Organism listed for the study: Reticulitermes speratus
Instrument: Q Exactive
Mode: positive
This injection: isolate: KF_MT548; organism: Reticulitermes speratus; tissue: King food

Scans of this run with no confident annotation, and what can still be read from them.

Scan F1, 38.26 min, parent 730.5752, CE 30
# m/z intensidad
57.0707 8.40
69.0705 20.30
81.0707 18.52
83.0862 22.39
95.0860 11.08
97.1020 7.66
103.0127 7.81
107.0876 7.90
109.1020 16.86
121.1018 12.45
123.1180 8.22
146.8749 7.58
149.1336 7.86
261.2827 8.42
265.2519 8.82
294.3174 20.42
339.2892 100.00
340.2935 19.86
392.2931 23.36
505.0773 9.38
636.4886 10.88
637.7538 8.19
Ion formula C41H81NO7P+; adduct and structure open.

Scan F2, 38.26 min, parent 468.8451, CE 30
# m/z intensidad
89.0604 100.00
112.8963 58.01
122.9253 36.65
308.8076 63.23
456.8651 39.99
Reads as inorganic or metal-containing ion.

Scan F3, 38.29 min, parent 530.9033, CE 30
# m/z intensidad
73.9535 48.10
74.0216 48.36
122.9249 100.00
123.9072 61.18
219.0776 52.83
Reads as inorganic or metal-containing ion.

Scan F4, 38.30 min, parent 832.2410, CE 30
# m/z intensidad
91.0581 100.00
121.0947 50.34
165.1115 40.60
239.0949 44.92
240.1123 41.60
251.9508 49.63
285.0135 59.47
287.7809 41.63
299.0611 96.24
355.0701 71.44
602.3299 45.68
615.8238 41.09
Reads as siloxane background ion. This scan alone may not settle the call.

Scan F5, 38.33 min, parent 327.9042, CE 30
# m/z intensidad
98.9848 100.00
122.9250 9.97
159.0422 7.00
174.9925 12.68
Reads as inorganic or metal-containing ion.

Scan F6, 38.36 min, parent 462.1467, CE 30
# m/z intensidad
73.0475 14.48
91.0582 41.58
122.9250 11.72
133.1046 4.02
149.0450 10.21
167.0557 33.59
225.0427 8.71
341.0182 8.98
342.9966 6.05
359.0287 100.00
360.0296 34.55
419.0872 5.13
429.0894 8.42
Reads as siloxane background ion.

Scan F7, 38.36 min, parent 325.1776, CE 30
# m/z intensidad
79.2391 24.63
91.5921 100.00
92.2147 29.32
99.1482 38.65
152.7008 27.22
Ion formula C16H30KO4+; adduct and structure open. This ion alone may not settle the call. Some main peaks are unassigned, so the spectrum may be mixed.

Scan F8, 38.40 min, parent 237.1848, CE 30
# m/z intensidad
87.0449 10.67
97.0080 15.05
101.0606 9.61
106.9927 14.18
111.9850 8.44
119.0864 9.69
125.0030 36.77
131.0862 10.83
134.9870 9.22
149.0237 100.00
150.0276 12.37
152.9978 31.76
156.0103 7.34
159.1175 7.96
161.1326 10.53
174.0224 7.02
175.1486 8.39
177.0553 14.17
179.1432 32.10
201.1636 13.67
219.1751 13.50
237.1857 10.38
Ion C15H25O2+, likely [M+H]+ of C15H24O2; structure open. Some main peaks are unassigned, so the spectrum may be mixed. The spectrum may be mixed.

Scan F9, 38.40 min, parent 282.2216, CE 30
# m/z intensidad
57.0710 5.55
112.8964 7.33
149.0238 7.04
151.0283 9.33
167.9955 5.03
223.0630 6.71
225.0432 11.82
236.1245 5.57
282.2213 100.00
Reads as siloxane background ion.

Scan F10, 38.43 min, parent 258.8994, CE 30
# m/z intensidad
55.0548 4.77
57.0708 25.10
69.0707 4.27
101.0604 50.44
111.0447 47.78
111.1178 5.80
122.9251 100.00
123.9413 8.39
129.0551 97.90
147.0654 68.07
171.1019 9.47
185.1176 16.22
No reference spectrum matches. Formula: undetermined. The spectrum may be mixed.

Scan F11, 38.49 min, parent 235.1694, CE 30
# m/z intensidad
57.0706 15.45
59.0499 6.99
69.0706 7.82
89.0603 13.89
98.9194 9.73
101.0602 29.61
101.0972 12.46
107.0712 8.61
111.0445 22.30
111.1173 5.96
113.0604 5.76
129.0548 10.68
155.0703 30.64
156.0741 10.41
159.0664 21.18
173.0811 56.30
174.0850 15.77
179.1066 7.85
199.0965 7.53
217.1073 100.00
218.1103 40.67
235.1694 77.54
Best ion formula, uncertain: C15H23O2+. The call may need more than this one scan. Some main peaks are unassigned, so the spectrum may be mixed.

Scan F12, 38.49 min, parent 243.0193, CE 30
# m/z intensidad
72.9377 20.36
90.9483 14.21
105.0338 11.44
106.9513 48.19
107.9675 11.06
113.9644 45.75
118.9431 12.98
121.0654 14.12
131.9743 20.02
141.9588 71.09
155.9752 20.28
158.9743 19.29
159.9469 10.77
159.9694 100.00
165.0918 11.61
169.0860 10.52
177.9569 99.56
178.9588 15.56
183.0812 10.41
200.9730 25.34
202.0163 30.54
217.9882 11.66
Reads as inorganic or metal-containing ion. The spectrum may be mixed.

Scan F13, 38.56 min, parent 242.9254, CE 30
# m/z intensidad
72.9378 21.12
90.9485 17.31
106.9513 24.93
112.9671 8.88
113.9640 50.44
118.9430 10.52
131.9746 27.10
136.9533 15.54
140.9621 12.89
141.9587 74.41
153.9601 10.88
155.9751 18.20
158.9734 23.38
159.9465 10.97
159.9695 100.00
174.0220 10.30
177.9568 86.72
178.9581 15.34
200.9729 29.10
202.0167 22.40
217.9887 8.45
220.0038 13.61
Reads as inorganic or metal-containing ion. The spectrum may be mixed.

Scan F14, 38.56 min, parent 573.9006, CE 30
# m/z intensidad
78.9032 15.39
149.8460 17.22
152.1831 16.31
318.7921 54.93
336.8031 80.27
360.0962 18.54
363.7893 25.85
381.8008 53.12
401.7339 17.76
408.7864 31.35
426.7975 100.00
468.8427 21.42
Reads as inorganic or metal-containing ion.

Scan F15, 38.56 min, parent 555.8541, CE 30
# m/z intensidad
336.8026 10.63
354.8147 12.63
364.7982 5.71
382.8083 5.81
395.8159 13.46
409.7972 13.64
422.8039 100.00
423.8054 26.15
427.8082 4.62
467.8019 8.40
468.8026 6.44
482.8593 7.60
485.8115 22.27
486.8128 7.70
Reads as inorganic or metal-containing ion.

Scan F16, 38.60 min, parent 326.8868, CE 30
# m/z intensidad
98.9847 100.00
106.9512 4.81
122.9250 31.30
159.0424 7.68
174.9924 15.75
Reads as inorganic or metal-containing ion. The spectrum may be mixed.

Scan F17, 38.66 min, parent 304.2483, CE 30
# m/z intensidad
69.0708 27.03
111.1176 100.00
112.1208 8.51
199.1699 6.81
[M+NH4]+ of C16H30O4, probably 2,2,4-Trimethyl-1,3-pentadienol diisobutyrate, CC(C)C(=O)OCC(C)(C)C(OC(=O)C(C)C)C(C)C. Likely class: Carboxylic acids and derivatives.
Assigned peaks: 69.0708 C5H9+; 111.1176 C8H15+; 199.1699 C12H23O2+
Ranked candidates for C16H30O4 [M+NH4]+: 0.87 2,2,4-Trimethyl-1,3-pentadienol diisobutyrate, CC(C)C(=O)OCC(C)(C)C(OC(=O)C(C)C)C(C)C; 0.04 (3-butanoyloxy-2,2,4-trimethylpentyl) butanoate, CCCC(=O)OCC(C)(C)C(OC(=O)CCC)C(C)C; 0.09 none of these

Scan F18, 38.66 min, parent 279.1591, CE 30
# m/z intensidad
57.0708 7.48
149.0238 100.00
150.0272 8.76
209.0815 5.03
[M+H]+ of C16H22O4; a weak lead is Dibutyl phthalate, CCCCOC(=O)c1ccccc1C(=O)OCCCC or something close to it. Likely class: Benzene and substituted derivatives.
Assigned peaks: 57.0708 C4H9+; 149.0238 C8H5O3+; 209.0815 C11H13O4+
Ranked candidates for C16H22O4 [M+H]+: 0.55 Dibutyl phthalate, CCCCOC(=O)c1ccccc1C(=O)OCCCC; 0.11 Diisobutyl phthalate, CC(C)COC(=O)c1ccccc1C(=O)OCC(C)C; 0.34 none of these

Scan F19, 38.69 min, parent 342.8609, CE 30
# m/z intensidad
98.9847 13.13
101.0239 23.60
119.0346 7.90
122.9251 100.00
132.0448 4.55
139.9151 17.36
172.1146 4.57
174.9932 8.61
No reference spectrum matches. Formula: undetermined.

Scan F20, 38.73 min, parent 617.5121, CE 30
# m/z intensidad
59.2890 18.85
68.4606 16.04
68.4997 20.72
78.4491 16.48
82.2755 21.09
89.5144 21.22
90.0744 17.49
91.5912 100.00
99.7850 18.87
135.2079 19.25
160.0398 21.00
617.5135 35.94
Ion formula C37H70NaO5+; adduct and structure open. This ion alone may not settle the call. Some main peaks are unassigned, so the spectrum may be mixed.

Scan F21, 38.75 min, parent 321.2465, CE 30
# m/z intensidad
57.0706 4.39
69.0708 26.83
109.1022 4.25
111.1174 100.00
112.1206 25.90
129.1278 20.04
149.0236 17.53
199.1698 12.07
Ion C16H34NO5+, likely [M+NH4]+ of C16H30O5; structure open. What was isolated is the M+1 isotope of that ion.

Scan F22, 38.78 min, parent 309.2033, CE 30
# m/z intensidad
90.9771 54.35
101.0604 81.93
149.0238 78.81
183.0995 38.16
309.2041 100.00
Best ion formula, uncertain: C16H30NaO4+. This ion alone may not settle the call.
